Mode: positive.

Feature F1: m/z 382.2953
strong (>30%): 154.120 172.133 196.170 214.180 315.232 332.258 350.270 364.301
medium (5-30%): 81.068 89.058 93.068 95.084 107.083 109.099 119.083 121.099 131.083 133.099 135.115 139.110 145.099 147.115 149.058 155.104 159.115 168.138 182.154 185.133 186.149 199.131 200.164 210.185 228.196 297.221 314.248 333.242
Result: Ion formula C22H40NO4+; adduct and structure open. A better scan would help confirm this. Retention 599 s.
Assigned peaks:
  168.138 = C10H18NO+
  172.133 = C9H18NO2+
  182.154 = C11H20NO+
  185.133 = C14H17+
  186.149 = C10H20NO2+
  196.170 = C12H22NO+
  200.164 = C11H22NO2+
  210.185 = C13H24NO+
  214.180 = C12H24NO2+
  228.196 = C13H26NO2+
  297.221 = C21H29O+
  314.248 = C21H32NO+
  315.232 = C21H31O2+
  332.258 = C21H34NO2+
  333.242 = C21H33O3+
  350.270 = C21H36NO3+

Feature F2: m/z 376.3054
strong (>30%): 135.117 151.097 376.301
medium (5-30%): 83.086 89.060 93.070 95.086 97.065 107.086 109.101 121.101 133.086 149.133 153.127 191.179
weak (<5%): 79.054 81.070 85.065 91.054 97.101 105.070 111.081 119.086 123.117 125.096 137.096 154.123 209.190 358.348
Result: Tentative formulas, best first: C20H42NO5+ (97% of fragment height). Assuming C20H42NO5+: peaks explained: 191.179 C14H23+, 153.127 C10H17O+, 151.097 C6H15O4+, 149.133 C11H17+, 135.117 C10H15+, 125.096 C8H13O+, 121.101 C9H13+, 119.086 C9H11+, 109.101 C8H13+, 107.086 C8H11+, 97.065 C6H9O+, 95.086 C7H11+, 93.070 C7H9+, 91.054 C7H7+, 83.086 C6H11+. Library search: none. Retention 588 s.

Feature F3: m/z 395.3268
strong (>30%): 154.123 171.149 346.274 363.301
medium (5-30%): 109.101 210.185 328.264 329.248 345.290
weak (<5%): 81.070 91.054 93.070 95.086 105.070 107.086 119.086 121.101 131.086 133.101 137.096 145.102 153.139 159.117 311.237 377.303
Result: C23H43N2O3+; most likely C23H42N2O3 as [M+H]+. No structure assigned. Retention 595 s.
Assigned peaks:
  95.086 = C7H11+
  109.101 = C8H13+
  154.123 = C9H16NO+
  171.149 = C9H19N2O+
  210.185 = C13H24NO+
  328.264 = C22H34NO+
  345.290 = C22H37N2O+
  346.274 = C22H36NO2+
  363.301 = C22H39N2O2+

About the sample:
Source given for the study: environmental samples
Instrument: Q Exactive
Study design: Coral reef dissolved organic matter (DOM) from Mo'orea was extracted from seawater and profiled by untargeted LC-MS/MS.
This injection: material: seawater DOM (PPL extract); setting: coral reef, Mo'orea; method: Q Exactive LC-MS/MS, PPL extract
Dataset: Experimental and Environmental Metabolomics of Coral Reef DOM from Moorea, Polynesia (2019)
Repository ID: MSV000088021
